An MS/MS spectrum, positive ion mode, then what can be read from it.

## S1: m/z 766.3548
- 70.066:999 (C4H8N+)
- 72.082:218 (C4H10N+)
- 98.061:221 (C5H8NO+)
- 107.050:115 (C7H7O+)
- 116.071:168 (C5H10NO2+)
- 136.076:115 (C8H10NO+)
- 169.134:327 (C9H17N2O+)
- 197.129:219 (C10H17N2O2+)
- 214.087:264 (C13H12NO2+)
- 215.139:144 (C10H19N2O3+)
- 226.086:249 (C14H12NO2+)
- 227.104:348
- 244.097:230 (C14H14NO3+)
- 280.119:442 (C14H18NO5+)
- 311.140:414 (C18H19N2O3+)
- 341.149:202
- 359.161:212 (C19H23N2O5+)
- 405.165:146
Annotation: Ion C35H52N5O14+, likely [M+H]+ of C35H51N5O14; structure open. This scan alone may not settle the call. Estimated probability 0.74. Observed at 201 s.
Candidates for C35H51N5O14 [M+H]+, with the chance of each: CC(C)C(NC(=O)C1CCCN1C(=O)C(Cc1ccc(O)cc1)NCC(=O)C(O)C(O)C(O)CO)C(=O)NC(CCC(=O)O)C(=O)N1CCCC1C(=O)O (in silico): 0.13 | none of these: 0.87

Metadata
Acquired on: Q Exactive
Study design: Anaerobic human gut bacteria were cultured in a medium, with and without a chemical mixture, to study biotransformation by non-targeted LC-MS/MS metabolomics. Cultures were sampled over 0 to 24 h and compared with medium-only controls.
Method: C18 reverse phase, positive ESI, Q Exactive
Time: 24 h
Treatment: chemical mixture added
Run type: medium control
Extract: methanol-water 1:1
Data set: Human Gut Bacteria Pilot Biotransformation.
